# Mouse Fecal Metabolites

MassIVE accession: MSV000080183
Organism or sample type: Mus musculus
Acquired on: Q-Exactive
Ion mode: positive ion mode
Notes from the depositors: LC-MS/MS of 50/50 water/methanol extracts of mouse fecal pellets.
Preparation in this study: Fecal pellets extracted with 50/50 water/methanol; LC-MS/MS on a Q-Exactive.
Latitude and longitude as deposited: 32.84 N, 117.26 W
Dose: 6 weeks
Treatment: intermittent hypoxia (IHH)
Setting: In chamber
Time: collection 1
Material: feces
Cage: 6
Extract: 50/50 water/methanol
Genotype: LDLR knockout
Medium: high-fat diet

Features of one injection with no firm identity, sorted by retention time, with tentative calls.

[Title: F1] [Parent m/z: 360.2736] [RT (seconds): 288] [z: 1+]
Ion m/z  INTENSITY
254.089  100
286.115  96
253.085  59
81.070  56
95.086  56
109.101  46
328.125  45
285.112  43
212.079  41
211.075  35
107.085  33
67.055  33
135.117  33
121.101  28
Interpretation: Tentative composition C19H38NO5+. Much of the strong signal is not assigned to this ion.

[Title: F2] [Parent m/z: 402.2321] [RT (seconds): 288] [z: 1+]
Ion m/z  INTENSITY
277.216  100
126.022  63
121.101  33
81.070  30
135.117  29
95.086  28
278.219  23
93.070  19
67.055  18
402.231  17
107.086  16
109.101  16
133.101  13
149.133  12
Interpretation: Tentatively the lipid FA 18:3;O amide of taurine (C20H35NO5S, [M+H]+). Confidence 0.62.

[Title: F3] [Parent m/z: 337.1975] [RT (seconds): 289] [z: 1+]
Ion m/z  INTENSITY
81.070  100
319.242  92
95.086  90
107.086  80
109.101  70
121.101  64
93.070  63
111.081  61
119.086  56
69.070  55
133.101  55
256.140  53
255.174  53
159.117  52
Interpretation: Tentative composition C19H29O5+. The call may need more than this one scan. Confidence 0.60.

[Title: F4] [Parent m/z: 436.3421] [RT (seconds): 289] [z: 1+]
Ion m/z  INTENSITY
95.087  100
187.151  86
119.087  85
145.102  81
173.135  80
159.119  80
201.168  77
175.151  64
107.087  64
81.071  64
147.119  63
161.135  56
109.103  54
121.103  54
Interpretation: The ion is C26H46NO4+. This scan alone may not settle the call. Much of the strong signal is not assigned to this ion.

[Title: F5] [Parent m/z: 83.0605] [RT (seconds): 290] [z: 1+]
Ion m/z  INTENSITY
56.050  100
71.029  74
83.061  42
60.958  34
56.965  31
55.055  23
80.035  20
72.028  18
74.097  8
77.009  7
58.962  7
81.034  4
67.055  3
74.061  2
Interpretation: Losses from the precursor: HCN to 56.050. The ion is C4H7N2+. This scan alone may not settle the call. Much of the strong signal is not assigned to this ion.

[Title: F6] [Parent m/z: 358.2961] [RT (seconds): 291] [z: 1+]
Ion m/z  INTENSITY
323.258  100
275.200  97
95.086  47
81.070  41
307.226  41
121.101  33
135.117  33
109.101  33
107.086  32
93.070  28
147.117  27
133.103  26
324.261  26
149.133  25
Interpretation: Losses from the precursor: H2O + NH3 to 323.258. Fragments: 323.258 C20H35O3+, 95.086 C7H11+. Tentative composition C20H40NO4+. Confidence 0.62.

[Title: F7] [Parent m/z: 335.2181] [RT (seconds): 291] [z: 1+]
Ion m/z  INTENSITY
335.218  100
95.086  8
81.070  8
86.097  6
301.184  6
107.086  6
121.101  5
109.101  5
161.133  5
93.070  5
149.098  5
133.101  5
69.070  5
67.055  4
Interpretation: Fragments with one fitting formula: 109.101 C8H13+, 107.086 C8H11+, 95.086 C7H11+, 86.097 C5H12N+, 81.070 C6H9+.

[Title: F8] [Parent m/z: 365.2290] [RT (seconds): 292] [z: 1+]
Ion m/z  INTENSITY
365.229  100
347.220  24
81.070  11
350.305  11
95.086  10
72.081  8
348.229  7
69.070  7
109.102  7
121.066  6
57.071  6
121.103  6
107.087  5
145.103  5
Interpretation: Losses from the precursor: H2O to 347.220. C19H34NaO5+; most likely C19H34O5 as [M+Na]+. No structure assigned. Confidence 0.76.

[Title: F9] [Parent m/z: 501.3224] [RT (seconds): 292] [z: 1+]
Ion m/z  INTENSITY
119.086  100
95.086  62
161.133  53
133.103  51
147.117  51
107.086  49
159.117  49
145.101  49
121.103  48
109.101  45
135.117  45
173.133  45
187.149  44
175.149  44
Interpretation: Fragments with one fitting formula: 161.133 C12H17+, 147.117 C11H15+, 119.086 C9H11+, 107.086 C8H11+, 95.086 C7H11+.

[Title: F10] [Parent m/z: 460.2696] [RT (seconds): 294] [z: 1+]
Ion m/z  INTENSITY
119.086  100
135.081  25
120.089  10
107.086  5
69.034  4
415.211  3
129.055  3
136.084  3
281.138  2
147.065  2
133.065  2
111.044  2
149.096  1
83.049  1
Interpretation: Fragments with one fitting formula: 119.086 C9H11+. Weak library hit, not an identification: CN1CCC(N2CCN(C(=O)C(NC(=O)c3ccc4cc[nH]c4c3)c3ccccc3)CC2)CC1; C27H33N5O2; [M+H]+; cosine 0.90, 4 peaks.

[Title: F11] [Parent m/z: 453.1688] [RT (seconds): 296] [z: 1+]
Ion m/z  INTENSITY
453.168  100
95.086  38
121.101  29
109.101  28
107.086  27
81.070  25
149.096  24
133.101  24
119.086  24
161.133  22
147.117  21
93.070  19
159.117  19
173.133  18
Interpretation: Fragments with one fitting formula: 133.101 C10H13+, 109.101 C8H13+, 107.086 C8H11+, 95.086 C7H11+, 81.070 C6H9+.

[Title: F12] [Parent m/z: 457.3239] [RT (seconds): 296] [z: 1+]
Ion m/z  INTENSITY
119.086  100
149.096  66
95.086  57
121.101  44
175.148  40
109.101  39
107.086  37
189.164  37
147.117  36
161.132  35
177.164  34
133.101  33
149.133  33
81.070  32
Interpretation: Fragments with one fitting formula: 147.117 C11H15+, 119.086 C9H11+, 109.101 C8H13+, 107.086 C8H11+, 95.086 C7H11+.

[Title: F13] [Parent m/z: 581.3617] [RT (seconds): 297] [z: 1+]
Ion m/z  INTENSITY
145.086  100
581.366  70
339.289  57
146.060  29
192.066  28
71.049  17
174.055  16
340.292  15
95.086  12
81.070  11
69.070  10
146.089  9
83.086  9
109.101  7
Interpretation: Tentative composition C30H54NaO9+. This ion alone may not settle the call. Confidence 0.68.

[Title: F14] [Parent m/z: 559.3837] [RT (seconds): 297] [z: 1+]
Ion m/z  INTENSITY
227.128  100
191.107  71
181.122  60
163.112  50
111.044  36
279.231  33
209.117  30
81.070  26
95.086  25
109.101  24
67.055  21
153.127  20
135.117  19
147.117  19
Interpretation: Peaks explained: 227.128 C12H19O4+, 191.107 C12H15O2+, 181.122 C11H17O2+. C30H55O9+; most likely C30H54O9 as [M+H]+. No structure assigned. Confidence 0.77.

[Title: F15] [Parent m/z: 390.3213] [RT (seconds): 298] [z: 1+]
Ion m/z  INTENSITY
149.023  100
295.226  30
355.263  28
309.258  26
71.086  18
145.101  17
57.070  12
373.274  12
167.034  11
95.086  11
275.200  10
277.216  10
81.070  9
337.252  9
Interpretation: Tentative composition C21H44NO5+. This scan alone may not settle the call.

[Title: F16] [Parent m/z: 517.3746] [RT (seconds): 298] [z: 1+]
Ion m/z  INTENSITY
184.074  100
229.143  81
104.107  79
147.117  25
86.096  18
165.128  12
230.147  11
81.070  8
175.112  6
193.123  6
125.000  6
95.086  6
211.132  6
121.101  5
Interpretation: Fragments with one fitting formula: 147.117 C11H15+, 104.107 C5H14NO+, 95.086 C7H11+, 86.096 C5H12N+, 81.070 C6H9+.

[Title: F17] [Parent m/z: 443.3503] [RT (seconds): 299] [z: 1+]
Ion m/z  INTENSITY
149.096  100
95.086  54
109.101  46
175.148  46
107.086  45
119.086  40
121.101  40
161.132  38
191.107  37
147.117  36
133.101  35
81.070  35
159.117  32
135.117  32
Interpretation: C29H47O3+; most likely C29H46O3 as [M+H]+. No structure assigned. Confidence 0.79.

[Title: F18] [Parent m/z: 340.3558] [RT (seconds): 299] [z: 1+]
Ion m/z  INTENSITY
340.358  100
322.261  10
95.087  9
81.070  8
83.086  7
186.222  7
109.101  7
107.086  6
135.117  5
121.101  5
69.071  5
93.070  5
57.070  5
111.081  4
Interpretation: Tentative composition C22H46NO+. This scan alone may not settle the call. Confidence 0.89.
Ranked candidates for C22H46NO [M]+: CCCCCCCCCC[N+](C)(C)CCCCCCCCC(C)=O (in silico) 10% | not listed 90%

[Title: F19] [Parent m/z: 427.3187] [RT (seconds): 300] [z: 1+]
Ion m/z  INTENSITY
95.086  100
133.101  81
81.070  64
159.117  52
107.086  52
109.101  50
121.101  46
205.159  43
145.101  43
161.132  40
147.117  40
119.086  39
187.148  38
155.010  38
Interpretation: Fragments with one fitting formula: 159.117 C12H15+, 133.101 C10H13+, 107.086 C8H11+, 95.086 C7H11+, 81.070 C6H9+. Ranked ion formulas (unconfirmed): C23H43N2O5+, score 0.08.

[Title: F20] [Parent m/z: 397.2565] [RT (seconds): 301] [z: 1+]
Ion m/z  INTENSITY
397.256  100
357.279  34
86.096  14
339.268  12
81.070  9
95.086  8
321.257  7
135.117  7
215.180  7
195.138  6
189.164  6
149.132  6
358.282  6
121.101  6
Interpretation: Fragments with one fitting formula: 149.132 C11H17+, 135.117 C10H15+, 95.086 C7H11+, 86.096 C5H12N+, 81.070 C6H9+.

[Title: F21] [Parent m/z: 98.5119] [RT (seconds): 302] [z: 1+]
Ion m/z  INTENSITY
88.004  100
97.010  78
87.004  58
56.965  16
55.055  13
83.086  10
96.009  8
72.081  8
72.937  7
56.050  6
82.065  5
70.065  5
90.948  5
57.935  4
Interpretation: Unassigned.

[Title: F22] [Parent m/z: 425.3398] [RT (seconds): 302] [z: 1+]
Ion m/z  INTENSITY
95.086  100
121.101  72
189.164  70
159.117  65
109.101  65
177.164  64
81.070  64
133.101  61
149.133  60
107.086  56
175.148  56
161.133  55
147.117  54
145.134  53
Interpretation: Fragments with one fitting formula: 159.117 C12H15+, 133.101 C10H13+, 109.101 C8H13+, 95.086 C7H11+, 81.070 C6H9+. Ranked ion formulas (unconfirmed): C24H45N2O4+, score 0.12.

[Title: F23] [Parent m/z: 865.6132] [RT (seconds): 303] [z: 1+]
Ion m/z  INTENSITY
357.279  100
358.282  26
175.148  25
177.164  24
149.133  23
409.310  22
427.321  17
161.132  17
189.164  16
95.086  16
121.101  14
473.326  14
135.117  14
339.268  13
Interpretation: Fragments with one fitting formula: 161.132 C12H17+, 149.133 C11H17+, 135.117 C10H15+, 95.086 C7H11+.

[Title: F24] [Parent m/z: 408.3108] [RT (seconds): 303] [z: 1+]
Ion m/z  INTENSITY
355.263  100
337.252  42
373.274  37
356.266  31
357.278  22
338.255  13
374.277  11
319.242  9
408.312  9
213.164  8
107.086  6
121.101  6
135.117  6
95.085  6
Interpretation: Losses from the precursor: H2O + NH3 to 373.274. Tentatively 7alpha-hydroxy-3-oxo-5beta-cholan-24-oate, CC(CCC(=O)O)C1CCC2C3C(O)CC4CC(=O)CCC4(C)C3CCC12C or a related isomer (C24H38O4, [M+NH4]+). Class: Steroids and steroid derivatives. Confidence 0.69.
Ranked candidates for C24H38O4 [M+NH4]+: 7alpha-hydroxy-3-oxo-5beta-cholan-24-oate, CC(CCC(=O)O)C1CCC2C3C(O)CC4CC(=O)CCC4(C)C3CCC12C 42% | 12alpha-hydroxy-3-oxo-5beta-cholan-24-oate, CC(CCC(=O)O)C1CCC2C3CCC4CC(=O)CCC4(C)C3CC(O)C12C 24% | 3beta-Hydroxy-11-oxo-5beta-cholan-24-oic Acid, CC(CCC(=O)O)C1CCC2C3CCC4CC(O)CCC4(C)C3C(=O)CC12C 6% | CC(CCC(=O)O)C1CCC2C3CC(=O)C4CC(O)CCC4(C)C3CCC12C 5% | not listed 23%

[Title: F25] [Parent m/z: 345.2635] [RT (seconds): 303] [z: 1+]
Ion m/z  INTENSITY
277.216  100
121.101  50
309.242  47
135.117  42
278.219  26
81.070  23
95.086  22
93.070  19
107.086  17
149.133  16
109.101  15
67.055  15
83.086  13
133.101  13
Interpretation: Losses from the precursor: 2 H2O to 309.242. Tentatively the lipid FA 18:1;O3 methyl ester (C19H36O5, [M+H]+). Confidence 0.51.

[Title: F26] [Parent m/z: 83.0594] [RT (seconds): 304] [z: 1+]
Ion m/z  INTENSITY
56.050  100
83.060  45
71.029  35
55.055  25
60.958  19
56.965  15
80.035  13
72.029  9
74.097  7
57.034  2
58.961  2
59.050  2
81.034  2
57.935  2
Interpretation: [M+H]+ of C4H6N2; best candidate, uncertain: Fomepizole, Cc1cn[nH]c1.

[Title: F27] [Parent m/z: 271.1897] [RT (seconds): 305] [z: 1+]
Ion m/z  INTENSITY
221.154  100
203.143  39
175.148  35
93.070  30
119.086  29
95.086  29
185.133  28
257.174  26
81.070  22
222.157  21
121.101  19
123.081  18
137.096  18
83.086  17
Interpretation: Tentatively the lipid FA 14:2;O2 methyl ester (C15H26O4, [M+H]+). Confidence 0.52.

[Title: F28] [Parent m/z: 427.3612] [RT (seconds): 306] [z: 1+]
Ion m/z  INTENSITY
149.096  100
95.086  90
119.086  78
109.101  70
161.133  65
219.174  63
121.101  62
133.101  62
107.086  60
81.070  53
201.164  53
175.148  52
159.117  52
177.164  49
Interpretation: Fragments with one fitting formula: 161.133 C12H17+, 133.101 C10H13+, 119.086 C9H11+, 109.101 C8H13+, 95.086 C7H11+. Ranked ion formulas (unconfirmed): C23H47N4O3+, score 0.52. Top candidate: [M+H]+ of C23H46N4O3.

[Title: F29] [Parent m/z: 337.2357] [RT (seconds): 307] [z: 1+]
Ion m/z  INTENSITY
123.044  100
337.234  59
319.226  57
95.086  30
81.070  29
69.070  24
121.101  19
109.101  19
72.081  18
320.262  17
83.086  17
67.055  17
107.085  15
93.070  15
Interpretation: Losses from the precursor: H2O to 319.226. C18H34NaO4+; most likely C18H34O4 as [M+Na]+. No structure assigned. Class: Fatty Acyls. This ion alone may not settle the call. Confidence 0.86.
